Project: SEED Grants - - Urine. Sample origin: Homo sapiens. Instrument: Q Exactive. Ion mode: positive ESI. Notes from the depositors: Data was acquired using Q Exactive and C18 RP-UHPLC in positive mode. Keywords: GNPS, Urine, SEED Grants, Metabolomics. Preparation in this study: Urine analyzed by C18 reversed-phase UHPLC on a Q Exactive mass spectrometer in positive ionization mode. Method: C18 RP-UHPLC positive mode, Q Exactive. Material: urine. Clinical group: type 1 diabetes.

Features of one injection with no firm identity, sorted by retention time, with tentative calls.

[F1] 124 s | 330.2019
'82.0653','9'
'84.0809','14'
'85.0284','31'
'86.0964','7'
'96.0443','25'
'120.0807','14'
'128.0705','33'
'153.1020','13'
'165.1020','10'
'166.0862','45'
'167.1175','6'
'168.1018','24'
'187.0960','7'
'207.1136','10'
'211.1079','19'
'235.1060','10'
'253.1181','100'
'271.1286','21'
Likely formula C15H27N3O5 ([M+H]+, ion C15H28N3O5+). Confidence 0.78.
Assigned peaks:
- 82.0653 = C5H8N+
- 84.0809 = C5H10N+
- 85.0284 = C4H5O2+
- 86.0964 = C5H12N+
- 96.0443 = C5H6NO+
- 120.0807 = C8H10N+
- 128.0705 = C6H10NO2+
- 153.1020 = C8H13N2O+
- 165.1020 = C9H13N2O+
- 166.0862 = C9H12NO2+
- 167.1175 = C9H15N2O+
- 168.1018 = C9H14NO2+
- 187.0960 = C9H15O4+
- 211.1079 = C10H15N2O3+
- 253.1181 = C12H17N2O4+ loss of C3H11NO
- 271.1286 = C12H19N2O5+ loss of C3H9N

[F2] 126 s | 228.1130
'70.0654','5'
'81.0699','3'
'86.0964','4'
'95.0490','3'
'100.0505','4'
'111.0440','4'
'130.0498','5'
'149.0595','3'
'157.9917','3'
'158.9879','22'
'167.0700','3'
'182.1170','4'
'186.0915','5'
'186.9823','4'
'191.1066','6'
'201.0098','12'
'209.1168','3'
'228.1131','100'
Low-mass fragments fit 86.0964 C5H12N+, 81.0699 C6H9+, 70.0654 C4H8N+. Often a marker: 86.0964 (leucine or isoleucine immonium), 70.0654 (proline immonium); isomers are possible. Formula: undetermined. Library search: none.

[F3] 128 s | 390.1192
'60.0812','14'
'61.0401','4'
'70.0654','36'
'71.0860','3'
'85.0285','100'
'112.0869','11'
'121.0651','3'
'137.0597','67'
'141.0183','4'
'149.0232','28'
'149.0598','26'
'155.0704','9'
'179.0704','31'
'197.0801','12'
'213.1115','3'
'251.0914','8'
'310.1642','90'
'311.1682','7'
Likely formula C16H23NO8S ([M+H]+, ion C16H24NO8S+). Confidence 0.87.
Ranked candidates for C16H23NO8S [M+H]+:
- C[N+](C)(C)CC(CC(=O)[O-])OC(=O)CCc1cccc(OS(=O)(=O)O)c1 (in silico), p=0.16
- not listed, p=0.84
Assigned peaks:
- 60.0812 = C3H10N+
- 70.0654 = C4H8N+
- 85.0285 = C4H5O2+
- 137.0597 = C8H9O2+
- 149.0232 = C8H5O3+
- 149.0598 = C9H9O2+
- 155.0704 = C8H11O3+
- 179.0704 = C10H11O3+
- 197.0801 = C10H13O4+
- 251.0914 = C13H15O5+
- 310.1642 = C16H24NO5+ loss of SO3

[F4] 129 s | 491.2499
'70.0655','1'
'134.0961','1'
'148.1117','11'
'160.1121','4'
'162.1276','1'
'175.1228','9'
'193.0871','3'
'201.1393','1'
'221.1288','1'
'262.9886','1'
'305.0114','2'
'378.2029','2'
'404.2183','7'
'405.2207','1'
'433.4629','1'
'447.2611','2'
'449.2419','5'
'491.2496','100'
Precursor loses CO2 to 447.2611. Low-mass fragments fit 162.1276 C11H16N+, 160.1121 C11H14N+, 148.1117 C10H14N+, 134.0961 C9H12N+, 70.0655 C4H8N+. Formula: undetermined. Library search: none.

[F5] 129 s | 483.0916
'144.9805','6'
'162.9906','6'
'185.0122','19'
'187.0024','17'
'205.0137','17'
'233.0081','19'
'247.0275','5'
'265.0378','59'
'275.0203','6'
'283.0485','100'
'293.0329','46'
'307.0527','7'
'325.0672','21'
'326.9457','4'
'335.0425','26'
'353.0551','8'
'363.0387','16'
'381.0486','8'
Reads as metal adduct ion. Confidence 0.55.

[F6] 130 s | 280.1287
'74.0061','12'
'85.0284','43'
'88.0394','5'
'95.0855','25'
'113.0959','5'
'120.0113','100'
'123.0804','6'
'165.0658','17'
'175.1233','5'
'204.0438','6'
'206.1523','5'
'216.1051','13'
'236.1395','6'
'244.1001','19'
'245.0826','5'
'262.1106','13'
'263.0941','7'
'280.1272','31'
Low-mass fragments fit 123.0804 C8H11O+, 95.0855 C7H11+, 88.0394 C3H6NO2+, 85.0284 C4H5O2+. Formula: undetermined. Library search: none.

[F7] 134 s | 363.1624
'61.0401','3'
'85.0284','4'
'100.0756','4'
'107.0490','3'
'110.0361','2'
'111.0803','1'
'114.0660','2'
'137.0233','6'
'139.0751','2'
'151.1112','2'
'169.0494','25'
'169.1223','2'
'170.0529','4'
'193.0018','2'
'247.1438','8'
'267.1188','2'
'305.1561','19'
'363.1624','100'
Low-mass fragments fit 114.0660 C4H8N3O+, 85.0284 C4H5O2+. Formula: undetermined. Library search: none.

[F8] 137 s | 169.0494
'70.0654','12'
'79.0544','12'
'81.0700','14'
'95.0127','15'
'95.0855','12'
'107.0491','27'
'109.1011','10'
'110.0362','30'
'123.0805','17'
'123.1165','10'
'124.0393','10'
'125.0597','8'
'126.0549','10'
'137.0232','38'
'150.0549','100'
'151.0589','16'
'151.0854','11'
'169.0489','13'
Precursor loses CH4O to 137.0232. Low-mass fragments fit 125.0597 C7H9O2+, 124.0393 C6H6NO2+, 107.0491 C7H7O+, 95.0127 C5H3O2+, 81.0700 C6H9+, 79.0544 C6H7+. Formula: undetermined. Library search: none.

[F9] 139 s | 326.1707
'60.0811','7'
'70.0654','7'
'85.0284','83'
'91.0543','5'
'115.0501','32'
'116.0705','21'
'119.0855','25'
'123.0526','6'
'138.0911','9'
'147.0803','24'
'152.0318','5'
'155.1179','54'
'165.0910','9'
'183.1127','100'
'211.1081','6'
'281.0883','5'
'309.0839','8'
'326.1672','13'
Best ion formula, uncertain: C15H24N3O5+. Confidence 0.51.
Assigned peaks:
- 60.0811 = C3H10N+
- 70.0654 = C4H8N+
- 85.0284 = C4H5O2+
- 91.0543 = C7H7+
- 115.0501 = C4H7N2O2+
- 116.0705 = C5H10NO2+
- 119.0855 = C9H11+
- 138.0911 = C8H12NO+
- 147.0803 = C10H11O+
- 155.1179 = C8H15N2O+
- 165.0910 = C10H13O2+
- 183.1127 = C9H15N2O2+
- 211.1081 = C10H15N2O3+
- 326.1672 = C15H24N3O5+ precursor

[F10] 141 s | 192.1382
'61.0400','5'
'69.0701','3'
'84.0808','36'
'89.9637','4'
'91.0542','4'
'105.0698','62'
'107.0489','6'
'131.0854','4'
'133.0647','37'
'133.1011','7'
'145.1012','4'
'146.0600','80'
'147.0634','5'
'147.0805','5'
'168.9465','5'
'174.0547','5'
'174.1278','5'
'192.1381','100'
Ion formula C12H18NO+; adduct and structure open. Confidence 0.99.
Assigned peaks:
- 69.0701 = C5H9+
- 84.0808 = C5H10N+
- 91.0542 = C7H7+
- 105.0698 = C8H9+ loss of C4H9NO
- 107.0489 = C7H7O+ loss of C5H11N
- 131.0854 = C10H11+ loss of C2H7NO
- 133.0647 = C9H9O+ loss of C3H9N
- 133.1011 = C10H13+ loss of C2H5NO
- 145.1012 = C11H13+ loss of CH5NO
- 147.0805 = C10H11O+ loss of C2H7N
- 174.1278 = C12H16N+ loss of H2O
- 192.1381 = C12H18NO+ precursor

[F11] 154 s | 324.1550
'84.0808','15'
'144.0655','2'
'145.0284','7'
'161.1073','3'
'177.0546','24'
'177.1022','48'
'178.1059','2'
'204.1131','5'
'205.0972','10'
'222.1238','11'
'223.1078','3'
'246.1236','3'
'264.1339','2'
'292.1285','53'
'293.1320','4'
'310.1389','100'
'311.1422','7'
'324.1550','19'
Best ion formula, uncertain: C15H22N3O5+. Confidence 0.81.
Assigned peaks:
- 84.0808 = C5H10N+
- 145.0284 = C9H5O2+
- 177.0546 = C10H9O3+
- 177.1022 = C10H13N2O+
- 204.1131 = C11H14N3O+
- 205.0972 = C11H13N2O2+
- 222.1238 = C11H16N3O2+
- 292.1285 = C14H18N3O4+ loss of CH4O
- 310.1389 = C14H20N3O5+ loss of CH2
- 324.1550 = C15H22N3O5+ precursor

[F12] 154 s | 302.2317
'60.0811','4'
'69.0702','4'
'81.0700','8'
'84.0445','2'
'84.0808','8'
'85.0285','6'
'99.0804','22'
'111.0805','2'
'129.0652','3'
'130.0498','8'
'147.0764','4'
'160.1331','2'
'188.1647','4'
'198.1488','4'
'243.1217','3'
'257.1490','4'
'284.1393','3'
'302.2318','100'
Low-mass fragments fit 160.1331 C8H18NO2+, 130.0498 C5H8NO3+, 111.0805 C7H11O+, 99.0804 C6H11O+, 85.0285 C4H5O2+, 84.0808 C5H10N+, 84.0445 C4H6NO+, 81.0700 C6H9+, 69.0702 C5H9+, 60.0811 C3H10N+. Often a marker: 85.0285 (the acylcarnitine marker), 84.0808 (lysine or pipecolate immonium); isomers are possible. Formula: undetermined. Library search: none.

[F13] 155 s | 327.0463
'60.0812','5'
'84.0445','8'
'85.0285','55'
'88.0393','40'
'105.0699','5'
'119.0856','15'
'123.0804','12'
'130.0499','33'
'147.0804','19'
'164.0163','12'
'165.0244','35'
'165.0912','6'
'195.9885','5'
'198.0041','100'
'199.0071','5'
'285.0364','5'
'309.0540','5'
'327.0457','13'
Best ion formula, uncertain: C13H15N2O4S2+. Confidence 0.81.
Assigned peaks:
- 60.0812 = C3H10N+
- 84.0445 = C4H6NO+
- 85.0285 = C4H5O2+
- 88.0393 = C3H6NO2+
- 105.0699 = C8H9+
- 119.0856 = C9H11+
- 123.0804 = C8H11O+
- 130.0499 = C5H8NO3+
- 147.0804 = C10H11O+
- 164.0163 = C8H6NOS+
- 165.0244 = C8H7NOS+•
- 165.0912 = C10H13O2+
- 195.9885 = C8H6NOS2+
- 198.0041 = C8H8NOS2+
- 285.0364 = C11H13N2O3S2+ loss of C2H2O
- 327.0457 = C13H15N2O4S2+ precursor

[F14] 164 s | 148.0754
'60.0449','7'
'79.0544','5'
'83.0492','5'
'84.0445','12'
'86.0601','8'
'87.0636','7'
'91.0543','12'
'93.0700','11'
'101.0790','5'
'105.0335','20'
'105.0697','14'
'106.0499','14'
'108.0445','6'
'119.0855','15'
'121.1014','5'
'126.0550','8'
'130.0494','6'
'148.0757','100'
Likely formula C9H9NO ([M+H]+, ion C9H10NO+). Confidence 0.80.
Ranked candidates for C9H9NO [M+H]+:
- 2,4-dihydro-1H-isoquinolin-3-one, O=C1Cc2ccccc2CN1, p=0.21
- not listed, p=0.79
Assigned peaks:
- 60.0449 = C2H6NO+ loss of C7H4
- 79.0544 = C6H7+ loss of C3H3NO
- 83.0492 = C5H7O+ loss of C4H3N
- 84.0445 = C4H6NO+ loss of C5H4
- 91.0543 = C7H7+ loss of C2H3NO
- 93.0700 = C7H9+ loss of C2HNO
- 105.0335 = C7H5O+ loss of C2H5N
- 105.0697 = C8H9+ loss of HNCO
- 108.0445 = C6H6NO+ loss of C3H4
- 148.0757 = C9H10NO+ precursor

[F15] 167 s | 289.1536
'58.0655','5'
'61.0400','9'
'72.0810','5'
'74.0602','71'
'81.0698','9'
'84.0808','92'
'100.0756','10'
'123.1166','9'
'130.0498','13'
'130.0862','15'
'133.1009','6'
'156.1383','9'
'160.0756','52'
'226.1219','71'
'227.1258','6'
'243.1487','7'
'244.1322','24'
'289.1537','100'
Precursor loses CH3NO to 244.1322. Formula candidates: C16H21N2O3+ (score 0.90, explains 94%). The first would be C16H20N2O3 as [M+H]+. If C16H21N2O3+: peaks explained: 244.1322 C15H18NO2+, 243.1487 C15H19N2O+, 226.1219 C15H16NO+, 160.0756 C10H10NO+, 133.1009 C10H13+, 130.0862 C6H12NO2+, 130.0498 C5H8NO3+, 123.1166 C9H15+, 100.0756 C5H10NO+, 84.0808 C5H10N+, 81.0698 C6H9+, 74.0602 C3H8NO+, 72.0810 C4H10N+, 58.0655 C3H8N+. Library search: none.

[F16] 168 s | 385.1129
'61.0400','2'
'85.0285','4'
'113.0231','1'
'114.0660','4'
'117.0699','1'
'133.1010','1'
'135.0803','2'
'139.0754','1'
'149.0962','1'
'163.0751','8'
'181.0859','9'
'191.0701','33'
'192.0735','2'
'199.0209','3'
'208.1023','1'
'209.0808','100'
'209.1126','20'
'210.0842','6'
Likely formula C17H20O10 ([M+H]+, ion C17H21O10+). Confidence 0.89.
Assigned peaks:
- 85.0285 = C4H5O2+
- 163.0751 = C10H11O2+
- 181.0859 = C10H13O3+
- 191.0701 = C11H11O3+
- 209.0808 = C11H13O4+

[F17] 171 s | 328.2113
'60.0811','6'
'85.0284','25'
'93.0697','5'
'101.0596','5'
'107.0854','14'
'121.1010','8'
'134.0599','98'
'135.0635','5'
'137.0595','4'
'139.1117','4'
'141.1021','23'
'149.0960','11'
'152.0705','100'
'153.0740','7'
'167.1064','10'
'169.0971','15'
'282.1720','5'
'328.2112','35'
Ion formula C17H30NO5+; adduct and structure open. Likely class: Fatty Acyls. This scan alone may not settle the call. Confidence 0.96.
Assigned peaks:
- 60.0811 = C3H10N+
- 85.0284 = C4H5O2+
- 93.0697 = C7H9+
- 101.0596 = C5H9O2+
- 107.0854 = C8H11+
- 121.1010 = C9H13+
- 134.0599 = C8H8NO+
- 139.1117 = C9H15O+
- 149.0960 = C10H13O+
- 152.0705 = C8H10NO2+
- 167.1064 = C10H15O2+
- 328.2112 = C17H30NO5+ precursor

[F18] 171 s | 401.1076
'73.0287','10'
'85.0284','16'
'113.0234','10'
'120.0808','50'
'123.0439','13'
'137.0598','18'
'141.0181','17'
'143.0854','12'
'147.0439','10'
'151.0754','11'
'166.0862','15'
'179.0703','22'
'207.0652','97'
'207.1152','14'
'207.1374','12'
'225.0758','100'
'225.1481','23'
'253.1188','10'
Precursor loses C6H8O6 to 225.0758. Low-mass fragments fit 143.0854 C11H11+, 120.0808 C8H10N+, 113.0234 C5H5O3+, 85.0284 C4H5O2+, 73.0287 C3H5O2+. Often a marker: 120.0808 (phenylalanine immonium); isomers are possible. Formula: undetermined. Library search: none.

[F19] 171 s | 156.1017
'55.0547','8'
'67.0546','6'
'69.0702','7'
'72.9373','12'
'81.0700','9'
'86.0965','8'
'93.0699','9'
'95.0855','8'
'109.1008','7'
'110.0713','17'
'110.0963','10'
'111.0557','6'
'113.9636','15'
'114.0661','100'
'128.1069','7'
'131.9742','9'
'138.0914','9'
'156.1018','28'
Ion formula C8H14NO2+; adduct and structure open.

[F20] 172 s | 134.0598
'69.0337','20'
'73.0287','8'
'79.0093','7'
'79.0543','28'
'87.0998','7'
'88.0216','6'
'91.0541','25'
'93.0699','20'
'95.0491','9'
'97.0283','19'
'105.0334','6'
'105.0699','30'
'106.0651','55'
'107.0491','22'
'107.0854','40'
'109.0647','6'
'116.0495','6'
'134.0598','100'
Likely formula C8H7NO ([M+H]+, ion C8H8NO+). Confidence 0.77.
Assigned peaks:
- 69.0337 = C4H5O+ loss of C4H3N
- 79.0543 = C6H7+ loss of C2HNO
- 91.0541 = C7H7+ loss of HNCO
- 95.0491 = C6H7O+ loss of C2HN
- 105.0334 = C7H5O+ loss of CH3N
- 106.0651 = C7H8N+ loss of CO
- 107.0491 = C7H7O+ loss of HCN
- 116.0495 = C8H6N+ loss of H2O
- 134.0598 = C8H8NO+ precursor

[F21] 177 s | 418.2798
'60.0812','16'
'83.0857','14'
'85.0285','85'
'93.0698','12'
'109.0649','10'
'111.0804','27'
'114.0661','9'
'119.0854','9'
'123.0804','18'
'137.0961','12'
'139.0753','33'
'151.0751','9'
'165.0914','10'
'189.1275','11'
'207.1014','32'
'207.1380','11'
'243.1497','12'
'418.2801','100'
Tentatively the lipid CAR 14:1;O3 (C21H39NO7, [M+H]+). Confidence 0.53.
Assigned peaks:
- 60.0812 = C3H10N+
- 83.0857 = C6H11+
- 85.0285 = C4H5O2+
- 93.0698 = C7H9+
- 109.0649 = C7H9O+
- 111.0804 = C7H11O+
- 119.0854 = C9H11+
- 123.0804 = C8H11O+
- 137.0961 = C9H13O+
- 139.0753 = C8H11O2+
- 151.0751 = C9H11O2+
- 165.0914 = C10H13O2+
- 189.1275 = C13H17O+
- 207.1014 = C12H15O3+
- 207.1380 = C13H19O2+
- 418.2801 = C21H40NO7+ precursor

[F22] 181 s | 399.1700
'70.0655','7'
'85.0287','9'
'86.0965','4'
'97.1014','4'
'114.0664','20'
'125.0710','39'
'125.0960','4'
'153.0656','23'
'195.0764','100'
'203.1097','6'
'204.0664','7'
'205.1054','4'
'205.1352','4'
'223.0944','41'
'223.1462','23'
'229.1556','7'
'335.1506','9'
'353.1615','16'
Low-mass fragments fit 125.0710 C6H9N2O+, 85.0287 C4H5O2+, 70.0655 C4H8N+. Formula: undetermined. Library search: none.

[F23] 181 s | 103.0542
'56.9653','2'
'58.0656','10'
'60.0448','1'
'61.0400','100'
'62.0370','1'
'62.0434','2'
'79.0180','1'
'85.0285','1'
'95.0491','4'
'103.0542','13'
Ion formula C8H7+; adduct and structure open. Possibly formed in the source. Some main peaks are unassigned, so the spectrum may be mixed.

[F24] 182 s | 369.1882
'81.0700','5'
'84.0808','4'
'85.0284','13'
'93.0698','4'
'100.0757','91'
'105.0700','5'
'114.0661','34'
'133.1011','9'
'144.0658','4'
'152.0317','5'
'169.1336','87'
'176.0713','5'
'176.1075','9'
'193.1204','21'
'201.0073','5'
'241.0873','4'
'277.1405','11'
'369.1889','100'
Best ion formula, uncertain: C19H29O7+. This scan alone may not settle the call. Some main peaks are unassigned, so the spectrum may be mixed.

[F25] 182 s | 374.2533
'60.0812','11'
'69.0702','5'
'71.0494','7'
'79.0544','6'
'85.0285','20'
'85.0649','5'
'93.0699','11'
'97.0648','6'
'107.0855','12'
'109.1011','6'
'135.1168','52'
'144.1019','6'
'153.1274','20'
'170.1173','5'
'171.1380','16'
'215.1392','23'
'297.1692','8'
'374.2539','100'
Likely formula C19H35NO6 ([M+H]+, ion C19H36NO6+). Confidence 0.77.
Assigned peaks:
- 60.0812 = C3H10N+
- 69.0702 = C5H9+
- 71.0494 = C4H7O+
- 79.0544 = C6H7+
- 85.0285 = C4H5O2+
- 85.0649 = C5H9O+
- 93.0699 = C7H9+
- 97.0648 = C6H9O+
- 107.0855 = C8H11+
- 109.1011 = C8H13+
- 135.1168 = C10H15+
- 144.1019 = C7H14NO2+
- 153.1274 = C10H17O+
- 170.1173 = C9H16NO2+
- 171.1380 = C10H19O2+
- 297.1692 = C16H25O5+ loss of C3H11NO
- 374.2539 = C19H36NO6+ precursor
